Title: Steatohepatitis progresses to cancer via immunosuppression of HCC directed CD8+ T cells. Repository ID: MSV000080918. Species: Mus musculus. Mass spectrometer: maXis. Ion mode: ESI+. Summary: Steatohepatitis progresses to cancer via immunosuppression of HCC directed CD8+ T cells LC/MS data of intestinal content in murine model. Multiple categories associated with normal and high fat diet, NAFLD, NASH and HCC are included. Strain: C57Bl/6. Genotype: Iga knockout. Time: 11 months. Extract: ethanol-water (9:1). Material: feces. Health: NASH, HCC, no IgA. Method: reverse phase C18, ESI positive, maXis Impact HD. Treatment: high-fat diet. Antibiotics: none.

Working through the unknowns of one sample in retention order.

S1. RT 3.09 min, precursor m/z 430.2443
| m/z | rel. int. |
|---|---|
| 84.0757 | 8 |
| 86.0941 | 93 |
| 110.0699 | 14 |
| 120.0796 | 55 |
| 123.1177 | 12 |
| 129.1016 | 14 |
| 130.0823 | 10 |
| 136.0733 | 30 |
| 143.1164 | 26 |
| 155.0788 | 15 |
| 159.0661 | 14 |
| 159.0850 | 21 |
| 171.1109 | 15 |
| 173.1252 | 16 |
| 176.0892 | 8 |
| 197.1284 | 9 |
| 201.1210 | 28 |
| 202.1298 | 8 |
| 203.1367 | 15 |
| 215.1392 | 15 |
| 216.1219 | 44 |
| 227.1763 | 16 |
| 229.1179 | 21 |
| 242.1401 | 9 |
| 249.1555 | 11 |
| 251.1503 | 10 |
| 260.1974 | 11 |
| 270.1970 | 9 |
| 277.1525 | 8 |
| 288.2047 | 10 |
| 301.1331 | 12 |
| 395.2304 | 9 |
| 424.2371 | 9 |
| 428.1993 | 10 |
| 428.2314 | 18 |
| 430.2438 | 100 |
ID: Tentative composition C21H36NO8+. This scan alone may not settle the call.

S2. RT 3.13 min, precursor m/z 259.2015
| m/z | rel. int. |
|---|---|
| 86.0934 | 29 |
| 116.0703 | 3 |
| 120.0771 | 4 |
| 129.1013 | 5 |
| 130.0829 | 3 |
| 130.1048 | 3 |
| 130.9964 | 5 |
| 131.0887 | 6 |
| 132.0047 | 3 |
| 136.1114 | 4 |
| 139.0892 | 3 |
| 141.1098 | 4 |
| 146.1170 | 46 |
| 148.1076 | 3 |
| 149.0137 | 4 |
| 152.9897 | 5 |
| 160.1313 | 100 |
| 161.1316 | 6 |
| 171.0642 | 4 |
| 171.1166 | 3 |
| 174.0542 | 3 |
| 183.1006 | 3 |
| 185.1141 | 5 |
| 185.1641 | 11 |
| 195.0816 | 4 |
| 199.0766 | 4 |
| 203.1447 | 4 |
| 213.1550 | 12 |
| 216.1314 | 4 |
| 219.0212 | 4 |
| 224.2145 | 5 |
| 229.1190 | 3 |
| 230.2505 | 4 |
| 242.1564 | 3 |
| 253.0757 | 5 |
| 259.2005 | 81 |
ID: Ion formula C13H27N2O3+; adduct and structure open. This scan alone may not settle the call. Some main peaks are unassigned, so the spectrum may be mixed.

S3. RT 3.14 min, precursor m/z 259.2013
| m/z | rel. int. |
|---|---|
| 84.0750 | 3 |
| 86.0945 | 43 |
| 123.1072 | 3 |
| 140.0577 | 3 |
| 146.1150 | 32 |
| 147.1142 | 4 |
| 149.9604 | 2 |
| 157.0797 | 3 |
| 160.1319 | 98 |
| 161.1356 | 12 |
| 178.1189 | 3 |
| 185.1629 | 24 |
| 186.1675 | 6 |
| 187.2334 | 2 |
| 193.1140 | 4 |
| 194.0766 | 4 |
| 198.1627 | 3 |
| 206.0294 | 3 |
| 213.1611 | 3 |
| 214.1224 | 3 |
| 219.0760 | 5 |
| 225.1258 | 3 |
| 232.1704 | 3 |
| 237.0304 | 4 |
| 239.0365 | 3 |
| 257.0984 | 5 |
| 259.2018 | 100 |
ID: Likely formula C13H26N2O3 ([M+H]+, ion C13H27N2O3+). This scan alone may not settle the call.
Chance of each structure for C13H26N2O3 [M+H]+: Leu-leu-ome, COC(=O)C(CC(C)C)NC(=O)C(N)CC(C)C 14%; CCC(C)C(NC(=O)C(N)CC(C)C)C(=O)OC (in silico) 4%; methyl 2-(3-isopentylureido)-3-methylpentanoate, CCC(C)C(NC(=O)NCCC(C)C)C(=O)OC 3%; other 79%
Peak assignments: 160.1319 = C8H18NO2+ loss of C5H9NO; 185.1629 = C10H21N2O+ loss of C3H6O2; 259.2018 = precursor

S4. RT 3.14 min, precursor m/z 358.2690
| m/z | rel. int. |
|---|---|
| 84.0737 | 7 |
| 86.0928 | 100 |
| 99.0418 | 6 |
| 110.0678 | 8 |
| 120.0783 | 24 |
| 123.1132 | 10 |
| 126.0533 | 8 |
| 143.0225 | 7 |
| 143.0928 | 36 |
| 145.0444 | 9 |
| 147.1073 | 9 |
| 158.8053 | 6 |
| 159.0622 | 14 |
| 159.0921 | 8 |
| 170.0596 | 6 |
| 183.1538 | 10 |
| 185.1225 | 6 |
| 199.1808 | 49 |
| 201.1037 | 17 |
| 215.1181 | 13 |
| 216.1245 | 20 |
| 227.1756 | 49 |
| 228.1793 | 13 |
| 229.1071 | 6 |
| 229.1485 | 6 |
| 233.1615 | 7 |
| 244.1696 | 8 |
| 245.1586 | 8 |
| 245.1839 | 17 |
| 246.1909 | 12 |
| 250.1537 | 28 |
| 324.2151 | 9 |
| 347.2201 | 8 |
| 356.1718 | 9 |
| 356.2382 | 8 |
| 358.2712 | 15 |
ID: Tentative composition C18H36N3O4+.

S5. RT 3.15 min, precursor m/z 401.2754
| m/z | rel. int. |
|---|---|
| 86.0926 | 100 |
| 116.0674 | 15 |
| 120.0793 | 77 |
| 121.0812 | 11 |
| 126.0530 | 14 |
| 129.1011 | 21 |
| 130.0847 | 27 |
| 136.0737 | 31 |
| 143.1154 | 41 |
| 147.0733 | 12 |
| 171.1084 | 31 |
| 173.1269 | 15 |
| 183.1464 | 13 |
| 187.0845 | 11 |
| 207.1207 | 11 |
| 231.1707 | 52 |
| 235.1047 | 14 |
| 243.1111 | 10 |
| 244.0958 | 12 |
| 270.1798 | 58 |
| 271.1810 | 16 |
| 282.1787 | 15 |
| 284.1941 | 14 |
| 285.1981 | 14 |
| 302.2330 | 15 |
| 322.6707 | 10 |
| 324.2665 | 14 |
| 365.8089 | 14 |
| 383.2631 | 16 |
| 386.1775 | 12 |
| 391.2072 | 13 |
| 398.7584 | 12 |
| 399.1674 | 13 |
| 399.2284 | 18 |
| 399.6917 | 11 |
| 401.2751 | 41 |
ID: Ion formula C19H37N4O5+; adduct and structure open. This scan alone may not settle the call.

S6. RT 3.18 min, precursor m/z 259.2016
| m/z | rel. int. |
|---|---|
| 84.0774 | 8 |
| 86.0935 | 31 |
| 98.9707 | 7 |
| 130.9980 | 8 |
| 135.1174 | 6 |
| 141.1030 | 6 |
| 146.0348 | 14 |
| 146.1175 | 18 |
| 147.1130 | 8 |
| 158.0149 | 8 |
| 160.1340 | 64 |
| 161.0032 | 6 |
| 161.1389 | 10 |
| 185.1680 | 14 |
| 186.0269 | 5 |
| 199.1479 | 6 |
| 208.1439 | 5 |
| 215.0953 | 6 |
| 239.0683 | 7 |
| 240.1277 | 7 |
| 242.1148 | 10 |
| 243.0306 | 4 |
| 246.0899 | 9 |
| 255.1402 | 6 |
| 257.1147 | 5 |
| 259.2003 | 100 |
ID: Ion formula C13H27N2O3+; adduct and structure open. This scan alone may not settle the call.

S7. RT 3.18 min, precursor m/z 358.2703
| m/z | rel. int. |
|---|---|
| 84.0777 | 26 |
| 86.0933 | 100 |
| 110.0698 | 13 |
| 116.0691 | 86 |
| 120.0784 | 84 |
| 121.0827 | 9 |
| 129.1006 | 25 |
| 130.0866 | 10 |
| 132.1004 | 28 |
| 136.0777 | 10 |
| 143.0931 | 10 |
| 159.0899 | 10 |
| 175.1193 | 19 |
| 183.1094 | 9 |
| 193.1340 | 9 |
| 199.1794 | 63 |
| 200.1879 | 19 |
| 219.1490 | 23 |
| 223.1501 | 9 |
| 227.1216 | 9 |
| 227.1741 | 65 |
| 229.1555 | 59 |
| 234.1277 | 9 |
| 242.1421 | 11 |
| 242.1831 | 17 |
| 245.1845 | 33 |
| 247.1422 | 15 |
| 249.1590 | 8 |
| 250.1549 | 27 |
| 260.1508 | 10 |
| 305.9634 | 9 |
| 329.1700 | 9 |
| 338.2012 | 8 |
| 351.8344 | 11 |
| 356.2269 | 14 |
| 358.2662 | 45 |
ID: Tentative composition C18H36N3O4+.
Chance of each structure for C18H35N3O4 [M+H]+: Ile-Ile-Ile, CCC(C)C(N)C(=O)NC(C(=O)NC(C(=O)O)C(C)CC)C(C)CC 15%; Ile-Ile-Leu, CCC(C)C(N)C(=O)NC(C(=O)NC(CC(C)C)C(=O)O)C(C)CC 11%; Leu-leu-leu, CC(C)CC(N)C(=O)NC(CC(C)C)C(=O)NC(CC(C)C)C(=O)O 7%; Leu-Ile-Ile, CCC(C)C(NC(=O)C(NC(=O)C(N)CC(C)C)C(C)CC)C(=O)O 5%; Ile-Leu-Ile, CCC(C)C(N)C(=O)NC(CC(C)C)C(=O)NC(C(=O)O)C(C)CC 4%; other 58%
Peak assignments: 110.0698 = C5H8N3+; 116.0691 = C5H10NO2+; 129.1006 = C6H13N2O+; 132.1004 = C6H14NO2+; 159.0899 = C10H11N2+ loss of C8H25NO4; 199.1794 = C11H23N2O+ loss of C7H13NO3; 227.1741 = C12H23N2O2+ loss of C6H13NO2; 245.1845 = C12H25N2O3+ loss of C6H11NO; 250.1549 = C15H22O3+•; 358.2662 = precursor

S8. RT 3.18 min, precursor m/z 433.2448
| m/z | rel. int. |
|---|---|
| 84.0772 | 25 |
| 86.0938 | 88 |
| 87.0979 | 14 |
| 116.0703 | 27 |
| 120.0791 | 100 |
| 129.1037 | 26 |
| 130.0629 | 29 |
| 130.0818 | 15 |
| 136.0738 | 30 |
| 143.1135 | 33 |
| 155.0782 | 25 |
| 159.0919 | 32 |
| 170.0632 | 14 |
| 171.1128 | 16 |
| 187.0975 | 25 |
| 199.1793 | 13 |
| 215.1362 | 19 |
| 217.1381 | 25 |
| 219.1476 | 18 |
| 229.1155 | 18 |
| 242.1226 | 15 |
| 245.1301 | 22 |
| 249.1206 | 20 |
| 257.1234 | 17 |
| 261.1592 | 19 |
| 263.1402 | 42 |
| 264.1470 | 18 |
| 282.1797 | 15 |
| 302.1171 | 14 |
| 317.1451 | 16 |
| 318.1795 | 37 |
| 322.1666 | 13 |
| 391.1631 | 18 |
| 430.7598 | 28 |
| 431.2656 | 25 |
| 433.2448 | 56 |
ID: Tentative composition C22H33N4O5+.

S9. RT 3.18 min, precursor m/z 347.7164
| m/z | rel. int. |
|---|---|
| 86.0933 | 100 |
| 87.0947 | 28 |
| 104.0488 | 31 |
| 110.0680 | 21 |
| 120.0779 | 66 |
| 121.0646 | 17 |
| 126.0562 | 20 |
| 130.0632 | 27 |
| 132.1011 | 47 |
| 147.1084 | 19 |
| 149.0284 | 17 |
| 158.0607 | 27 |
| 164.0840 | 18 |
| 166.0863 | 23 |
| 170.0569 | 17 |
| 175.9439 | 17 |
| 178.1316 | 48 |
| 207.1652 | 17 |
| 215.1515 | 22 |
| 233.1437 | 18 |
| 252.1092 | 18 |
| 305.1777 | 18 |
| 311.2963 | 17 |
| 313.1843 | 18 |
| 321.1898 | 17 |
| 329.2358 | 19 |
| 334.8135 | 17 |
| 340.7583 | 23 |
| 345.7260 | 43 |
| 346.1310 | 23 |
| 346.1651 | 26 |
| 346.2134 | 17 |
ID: Fragments with one fitting formula: 121.0646 C8H9O+, 104.0488 C7H6N+. No formula scored well. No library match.

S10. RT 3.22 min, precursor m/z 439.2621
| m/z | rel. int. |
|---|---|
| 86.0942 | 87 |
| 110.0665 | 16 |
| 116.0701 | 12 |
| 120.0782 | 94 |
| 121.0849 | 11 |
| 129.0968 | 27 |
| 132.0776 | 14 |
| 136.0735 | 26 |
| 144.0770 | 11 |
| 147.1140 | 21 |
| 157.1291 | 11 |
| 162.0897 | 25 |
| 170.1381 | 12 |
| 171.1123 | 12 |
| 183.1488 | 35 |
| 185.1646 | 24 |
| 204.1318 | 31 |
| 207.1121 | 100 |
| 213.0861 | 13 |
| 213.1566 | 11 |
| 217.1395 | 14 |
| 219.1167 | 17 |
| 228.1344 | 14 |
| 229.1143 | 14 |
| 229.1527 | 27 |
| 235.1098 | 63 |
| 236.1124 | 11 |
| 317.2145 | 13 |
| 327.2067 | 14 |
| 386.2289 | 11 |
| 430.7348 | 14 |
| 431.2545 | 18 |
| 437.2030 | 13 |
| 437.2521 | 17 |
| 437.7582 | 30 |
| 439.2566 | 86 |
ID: Fragments with one fitting formula: 121.0849 C5H13O3+, 116.0701 C5H10NO2+. No formula scored well. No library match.

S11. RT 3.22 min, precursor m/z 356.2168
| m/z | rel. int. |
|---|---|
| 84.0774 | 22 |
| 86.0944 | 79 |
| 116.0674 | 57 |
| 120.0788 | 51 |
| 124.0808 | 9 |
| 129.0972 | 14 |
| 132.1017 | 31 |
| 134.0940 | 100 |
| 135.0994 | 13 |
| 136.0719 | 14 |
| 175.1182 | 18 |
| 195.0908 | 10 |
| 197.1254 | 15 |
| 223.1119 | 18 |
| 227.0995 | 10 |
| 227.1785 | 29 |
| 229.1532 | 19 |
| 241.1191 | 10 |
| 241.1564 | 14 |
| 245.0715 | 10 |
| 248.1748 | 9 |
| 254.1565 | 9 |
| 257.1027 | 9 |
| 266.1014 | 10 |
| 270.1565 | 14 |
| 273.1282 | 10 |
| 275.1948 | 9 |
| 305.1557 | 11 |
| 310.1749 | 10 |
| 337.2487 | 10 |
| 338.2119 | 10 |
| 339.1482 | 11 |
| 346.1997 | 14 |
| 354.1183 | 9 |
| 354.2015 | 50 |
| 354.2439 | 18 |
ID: Tentative composition C17H30N3O5+. This scan alone may not settle the call.

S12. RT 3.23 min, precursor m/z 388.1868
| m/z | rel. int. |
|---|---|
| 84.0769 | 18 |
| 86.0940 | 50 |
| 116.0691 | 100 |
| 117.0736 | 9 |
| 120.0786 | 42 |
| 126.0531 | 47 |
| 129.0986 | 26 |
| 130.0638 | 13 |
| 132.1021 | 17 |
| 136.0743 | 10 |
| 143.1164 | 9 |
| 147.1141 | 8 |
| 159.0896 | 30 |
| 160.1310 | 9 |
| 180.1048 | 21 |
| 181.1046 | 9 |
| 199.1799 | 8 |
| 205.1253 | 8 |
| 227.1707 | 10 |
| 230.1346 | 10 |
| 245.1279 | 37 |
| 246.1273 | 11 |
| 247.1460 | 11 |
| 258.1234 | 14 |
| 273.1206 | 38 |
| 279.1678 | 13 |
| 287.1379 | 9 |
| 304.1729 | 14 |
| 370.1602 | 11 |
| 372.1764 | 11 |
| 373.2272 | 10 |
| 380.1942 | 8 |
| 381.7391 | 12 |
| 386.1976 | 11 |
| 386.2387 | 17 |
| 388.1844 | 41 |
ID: Likely formula C20H25N3O5 ([M+H]+, ion C20H26N3O5+).

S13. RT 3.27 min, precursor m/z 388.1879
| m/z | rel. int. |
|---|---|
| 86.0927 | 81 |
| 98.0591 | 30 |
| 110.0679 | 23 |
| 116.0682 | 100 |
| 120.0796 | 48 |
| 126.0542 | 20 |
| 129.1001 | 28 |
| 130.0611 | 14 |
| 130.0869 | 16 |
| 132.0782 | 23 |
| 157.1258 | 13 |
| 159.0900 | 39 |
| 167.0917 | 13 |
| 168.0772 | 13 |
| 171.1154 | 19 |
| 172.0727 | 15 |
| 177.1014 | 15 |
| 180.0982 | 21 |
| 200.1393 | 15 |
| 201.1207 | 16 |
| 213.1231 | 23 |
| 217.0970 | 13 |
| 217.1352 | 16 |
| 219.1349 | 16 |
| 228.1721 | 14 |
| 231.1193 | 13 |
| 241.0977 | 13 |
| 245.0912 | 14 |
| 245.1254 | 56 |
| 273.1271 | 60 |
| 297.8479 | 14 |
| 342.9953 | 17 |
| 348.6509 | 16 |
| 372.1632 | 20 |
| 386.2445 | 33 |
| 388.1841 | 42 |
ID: Ion formula C20H26N3O5+; adduct and structure open. This scan alone may not settle the call.

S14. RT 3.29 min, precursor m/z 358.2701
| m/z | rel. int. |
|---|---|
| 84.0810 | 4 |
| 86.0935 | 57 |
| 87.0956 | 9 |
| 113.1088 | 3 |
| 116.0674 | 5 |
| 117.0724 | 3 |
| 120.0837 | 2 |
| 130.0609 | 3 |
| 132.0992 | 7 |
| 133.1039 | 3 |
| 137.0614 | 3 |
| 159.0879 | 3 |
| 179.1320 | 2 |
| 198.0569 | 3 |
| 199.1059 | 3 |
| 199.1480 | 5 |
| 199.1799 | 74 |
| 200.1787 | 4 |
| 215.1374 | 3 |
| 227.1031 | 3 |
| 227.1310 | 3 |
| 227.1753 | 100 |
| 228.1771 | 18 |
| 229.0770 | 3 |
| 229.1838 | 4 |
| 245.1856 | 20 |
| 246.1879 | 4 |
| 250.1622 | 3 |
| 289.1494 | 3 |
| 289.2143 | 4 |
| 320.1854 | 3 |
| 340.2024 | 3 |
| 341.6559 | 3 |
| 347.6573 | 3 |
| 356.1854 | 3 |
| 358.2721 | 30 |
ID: Likely formula C18H35N3O4 ([M+H]+, ion C18H36N3O4+). This scan alone may not settle the call.
Peak assignments: 199.1480 = C15H19+ loss of C3H17N3O4; 199.1799 = C11H23N2O+ loss of C7H13NO3; 227.1753 = C12H23N2O2+ loss of C6H13NO2; 245.1856 = C12H25N2O3+ loss of C6H11NO; 358.2721 = precursor

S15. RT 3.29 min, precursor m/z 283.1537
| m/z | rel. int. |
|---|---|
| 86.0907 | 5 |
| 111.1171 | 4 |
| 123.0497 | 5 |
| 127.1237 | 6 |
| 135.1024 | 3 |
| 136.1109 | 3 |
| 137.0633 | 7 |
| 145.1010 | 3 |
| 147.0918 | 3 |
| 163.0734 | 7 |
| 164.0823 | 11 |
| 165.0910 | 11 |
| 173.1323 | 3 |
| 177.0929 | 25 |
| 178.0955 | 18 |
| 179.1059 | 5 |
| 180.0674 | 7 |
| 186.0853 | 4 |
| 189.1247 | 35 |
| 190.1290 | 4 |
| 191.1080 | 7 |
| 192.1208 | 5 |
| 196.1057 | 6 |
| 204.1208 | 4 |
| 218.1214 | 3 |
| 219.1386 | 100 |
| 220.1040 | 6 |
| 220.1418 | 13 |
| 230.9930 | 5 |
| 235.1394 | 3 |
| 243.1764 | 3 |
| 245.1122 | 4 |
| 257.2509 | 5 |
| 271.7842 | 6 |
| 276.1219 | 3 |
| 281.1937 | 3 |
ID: Ion formula C15H23O5+; adduct and structure open. This scan alone may not settle the call.

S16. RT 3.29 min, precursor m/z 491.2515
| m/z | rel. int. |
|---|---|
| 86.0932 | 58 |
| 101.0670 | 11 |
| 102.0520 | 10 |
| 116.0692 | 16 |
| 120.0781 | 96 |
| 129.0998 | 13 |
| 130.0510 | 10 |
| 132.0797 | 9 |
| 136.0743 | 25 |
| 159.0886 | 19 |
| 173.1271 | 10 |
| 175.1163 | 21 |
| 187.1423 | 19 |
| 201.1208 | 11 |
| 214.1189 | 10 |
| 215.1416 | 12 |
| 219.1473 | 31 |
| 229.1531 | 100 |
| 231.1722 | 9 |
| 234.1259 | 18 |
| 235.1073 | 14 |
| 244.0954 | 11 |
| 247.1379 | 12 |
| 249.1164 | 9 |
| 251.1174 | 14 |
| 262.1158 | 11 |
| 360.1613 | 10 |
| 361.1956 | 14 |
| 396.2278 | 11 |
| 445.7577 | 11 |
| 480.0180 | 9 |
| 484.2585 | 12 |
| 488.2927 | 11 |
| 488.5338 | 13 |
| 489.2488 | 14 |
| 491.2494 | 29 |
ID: Likely formula C24H34N4O7 ([M+H]+, ion C24H35N4O7+). This scan alone may not settle the call.
Peak assignments: 116.0692 = C5H10NO2+; 132.0797 = C9H10N+; 136.0743 = C8H10NO+; 173.1271 = C8H17N2O2+; 187.1423 = C9H19N2O2+; 215.1416 = C15H19O+; 219.1473 = C13H19N2O+; 229.1531 = C11H21N2O3+; 231.1722 = C16H23O+; 234.1259 = C17H16N+; 235.1073 = C12H15N2O3+; 244.0954 = C14H14NO3+; 247.1379 = C9H19N4O4+; 251.1174 = C16H15N2O+; 262.1158 = C13H16N3O3+; 360.1613 = C14H24N4O7+•; 361.1956 = C16H29N2O7+ loss of C8H6N2; 396.2278 = C23H30N3O3+ loss of CH5NO4; 491.2494 = precursor
